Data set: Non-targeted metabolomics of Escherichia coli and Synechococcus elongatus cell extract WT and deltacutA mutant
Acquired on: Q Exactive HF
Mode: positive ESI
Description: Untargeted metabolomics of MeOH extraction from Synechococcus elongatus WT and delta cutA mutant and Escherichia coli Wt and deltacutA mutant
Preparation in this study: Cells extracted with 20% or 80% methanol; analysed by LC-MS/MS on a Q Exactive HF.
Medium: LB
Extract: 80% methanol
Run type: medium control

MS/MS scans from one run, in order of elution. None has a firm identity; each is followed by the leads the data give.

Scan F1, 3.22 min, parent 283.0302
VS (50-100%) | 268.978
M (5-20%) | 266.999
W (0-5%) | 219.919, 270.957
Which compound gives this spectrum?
Reads as inorganic or metal-containing ion. Estimated probability 0.80.

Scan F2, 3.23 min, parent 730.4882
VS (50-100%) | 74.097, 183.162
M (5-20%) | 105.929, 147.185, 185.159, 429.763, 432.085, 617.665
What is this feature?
Small ions: 74.097 C4H12N+. Candidate ion formulas, none certain: C42H68NO9+ 0.39. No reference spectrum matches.

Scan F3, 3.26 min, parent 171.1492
VS (50-100%) | 72.045 [C3H6NO+ (loss of C6H13N)], 89.071 [C3H9N2O+ (loss of C6H10)], 171.149 [C9H19N2O+ precursor]
S (20-50%) | 83.086 [C6H11+ (loss of C3H8N2O)]
M (5-20%) | 55.055 [C4H7+ (loss of C5H12N2O)]
W (0-5%) | 55.935, 116.973, 146.973, 147.977
Best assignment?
Likely formula C9H18N2O ([M+H]+, ion C9H19N2O+). Estimated probability 0.90.
Chance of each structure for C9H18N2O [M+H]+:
- 28% 3-Cyclohexyl-1,1-dimethylurea, CN(C)C(=O)NC1CCCCC1
- 72% other

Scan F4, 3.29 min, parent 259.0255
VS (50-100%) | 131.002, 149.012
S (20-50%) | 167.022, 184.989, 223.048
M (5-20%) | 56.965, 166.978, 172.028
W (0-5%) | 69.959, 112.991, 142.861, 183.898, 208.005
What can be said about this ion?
Reads as metal adduct ion. Estimated probability 0.63.

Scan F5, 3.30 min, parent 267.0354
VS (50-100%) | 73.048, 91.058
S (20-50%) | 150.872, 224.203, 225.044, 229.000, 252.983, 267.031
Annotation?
Reads as metal adduct ion. A better scan would help confirm this. Estimated probability 0.95.

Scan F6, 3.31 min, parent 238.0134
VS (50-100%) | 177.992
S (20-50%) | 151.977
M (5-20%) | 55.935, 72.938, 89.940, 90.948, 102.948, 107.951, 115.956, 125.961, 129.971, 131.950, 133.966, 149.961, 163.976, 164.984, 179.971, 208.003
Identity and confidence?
Reads as inorganic or metal-containing ion. Estimated probability 0.80.

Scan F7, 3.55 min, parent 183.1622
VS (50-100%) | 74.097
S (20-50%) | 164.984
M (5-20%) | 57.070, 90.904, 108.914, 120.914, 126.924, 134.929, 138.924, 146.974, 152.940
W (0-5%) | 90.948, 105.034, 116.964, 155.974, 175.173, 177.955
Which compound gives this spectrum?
Small ions: 74.097 C4H12N+. No confident formula. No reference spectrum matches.

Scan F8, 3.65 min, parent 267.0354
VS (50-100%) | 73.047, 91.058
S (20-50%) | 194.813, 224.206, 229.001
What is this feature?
Reads as siloxane background ion. Estimated probability 0.95.

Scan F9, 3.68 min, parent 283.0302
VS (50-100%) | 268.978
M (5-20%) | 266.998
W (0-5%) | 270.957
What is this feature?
Reads as inorganic or metal-containing ion. Estimated probability 0.80.

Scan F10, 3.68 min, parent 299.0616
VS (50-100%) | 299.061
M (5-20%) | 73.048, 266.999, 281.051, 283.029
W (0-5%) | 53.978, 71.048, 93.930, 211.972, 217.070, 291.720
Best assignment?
Reads as metal adduct ion. A better scan would help confirm this. Estimated probability 0.73.

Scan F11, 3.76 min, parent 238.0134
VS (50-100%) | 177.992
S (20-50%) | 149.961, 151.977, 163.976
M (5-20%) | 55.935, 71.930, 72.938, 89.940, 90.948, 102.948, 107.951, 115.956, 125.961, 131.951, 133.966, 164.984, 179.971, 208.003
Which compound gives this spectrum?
Reads as inorganic or metal-containing ion. Estimated probability 0.80.

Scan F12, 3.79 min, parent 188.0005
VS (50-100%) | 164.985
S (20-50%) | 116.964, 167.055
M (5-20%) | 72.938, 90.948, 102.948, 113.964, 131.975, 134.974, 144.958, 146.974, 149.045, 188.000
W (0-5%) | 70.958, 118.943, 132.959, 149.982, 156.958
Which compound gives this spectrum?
Reads as inorganic or metal-containing ion. Estimated probability 0.80.

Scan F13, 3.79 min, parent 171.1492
VS (50-100%) | 72.045 [C3H6NO+ (loss of C6H13N)], 89.071 [C3H9N2O+ (loss of C6H10)], 171.149 [C9H19N2O+ precursor]
S (20-50%) | 83.086 [C6H11+ (loss of C3H8N2O)]
M (5-20%) | 55.055 [C4H7+ (loss of C5H12N2O)]
W (0-5%) | 69.070, 88.970, 110.147, 113.024, 121.976, 146.974, 147.977
Which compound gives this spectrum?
Likely formula C9H18N2O ([M+H]+, ion C9H19N2O+). Estimated probability 0.90.
Chance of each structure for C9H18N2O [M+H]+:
- 28% 3-Cyclohexyl-1,1-dimethylurea, CN(C)C(=O)NC1CCCCC1
- 72% other

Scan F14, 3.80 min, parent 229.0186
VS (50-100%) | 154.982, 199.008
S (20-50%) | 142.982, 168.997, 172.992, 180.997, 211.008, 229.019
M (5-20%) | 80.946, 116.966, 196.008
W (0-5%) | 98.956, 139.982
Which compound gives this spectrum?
Mass differences fit H2O to 211.008, CH2O to 199.008, C2H4O2 to 168.997. No confident formula. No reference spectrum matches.

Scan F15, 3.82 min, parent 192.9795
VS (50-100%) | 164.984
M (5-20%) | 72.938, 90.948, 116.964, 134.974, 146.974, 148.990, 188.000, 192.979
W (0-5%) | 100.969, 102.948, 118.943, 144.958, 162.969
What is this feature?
Reads as inorganic or metal-containing ion. Estimated probability 0.80.

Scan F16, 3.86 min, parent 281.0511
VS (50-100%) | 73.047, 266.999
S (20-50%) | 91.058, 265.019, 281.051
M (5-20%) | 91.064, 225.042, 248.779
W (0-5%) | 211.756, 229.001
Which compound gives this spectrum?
Reads as siloxane background ion. Estimated probability 0.95.

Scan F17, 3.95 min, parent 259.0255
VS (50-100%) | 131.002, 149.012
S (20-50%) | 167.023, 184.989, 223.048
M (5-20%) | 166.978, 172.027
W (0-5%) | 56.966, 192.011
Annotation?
Reads as metal adduct ion. Estimated probability 0.63.

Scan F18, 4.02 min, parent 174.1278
VS (50-100%) | 174.128 [C12H16N+ precursor]
S (20-50%) | 132.081 [C9H10N+ (loss of C3H6)]
M (5-20%) | 57.034, 132.065, 145.089 [C10H11N+•], 146.081, 159.104 [C11H13N+•]
W (0-5%) | 57.071 [C4H9+ (loss of C8H7N)], 68.050 [C4H6N+ (loss of C8H10)], 70.066 [C4H8N+ (loss of C8H8)], 78.101, 106.066 [C7H8N+ (loss of C5H8)], 118.066 [C8H8N+ (loss of C4H8)], 146.060, 158.096 [C11H12N+ (loss of CH4)]
Identity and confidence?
Likely 2,2,4-Trimethyl-1,2-dihydroquinoline, CC1=CC(C)(C)Nc2ccccc21 (C12H15N, [M+H]+). Estimated probability 0.80.
Chance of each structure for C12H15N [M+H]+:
- 80% 2,2,4-Trimethyl-1,2-dihydroquinoline, CC1=CC(C)(C)Nc2ccccc21
- 20% other

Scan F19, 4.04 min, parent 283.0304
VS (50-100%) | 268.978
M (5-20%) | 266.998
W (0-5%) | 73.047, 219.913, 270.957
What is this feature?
Reads as inorganic or metal-containing ion. Estimated probability 0.80.

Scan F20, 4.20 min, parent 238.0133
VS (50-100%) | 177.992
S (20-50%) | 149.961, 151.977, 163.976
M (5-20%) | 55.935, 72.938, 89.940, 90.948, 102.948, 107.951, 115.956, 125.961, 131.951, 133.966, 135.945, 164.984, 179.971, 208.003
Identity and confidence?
Reads as inorganic or metal-containing ion. Estimated probability 0.80.

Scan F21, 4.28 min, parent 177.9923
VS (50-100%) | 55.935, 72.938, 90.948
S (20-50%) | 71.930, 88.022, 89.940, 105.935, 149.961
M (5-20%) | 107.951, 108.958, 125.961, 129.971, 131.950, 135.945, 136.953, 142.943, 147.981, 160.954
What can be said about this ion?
Reads as inorganic or metal-containing ion. Estimated probability 0.80.

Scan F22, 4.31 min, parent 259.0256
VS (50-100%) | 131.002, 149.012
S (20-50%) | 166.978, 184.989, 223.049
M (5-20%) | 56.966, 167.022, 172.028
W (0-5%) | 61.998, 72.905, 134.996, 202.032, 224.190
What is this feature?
Reads as metal adduct ion. Estimated probability 0.82.

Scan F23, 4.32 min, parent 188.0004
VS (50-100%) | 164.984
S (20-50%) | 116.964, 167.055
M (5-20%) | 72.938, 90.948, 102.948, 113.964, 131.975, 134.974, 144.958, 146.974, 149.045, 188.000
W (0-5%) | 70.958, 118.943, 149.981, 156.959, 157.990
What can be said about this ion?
Reads as inorganic or metal-containing ion. Estimated probability 0.80.

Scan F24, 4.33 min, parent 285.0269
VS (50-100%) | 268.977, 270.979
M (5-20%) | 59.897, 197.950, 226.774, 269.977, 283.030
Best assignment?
Reads as inorganic or metal-containing ion. Estimated probability 0.80.

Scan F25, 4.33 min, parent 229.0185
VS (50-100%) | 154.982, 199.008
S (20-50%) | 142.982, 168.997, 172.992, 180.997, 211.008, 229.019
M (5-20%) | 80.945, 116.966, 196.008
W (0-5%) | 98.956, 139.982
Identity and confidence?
Mass differences fit H2O to 211.008, CH2O to 199.008, C2H4O2 to 168.997. No confident formula. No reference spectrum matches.
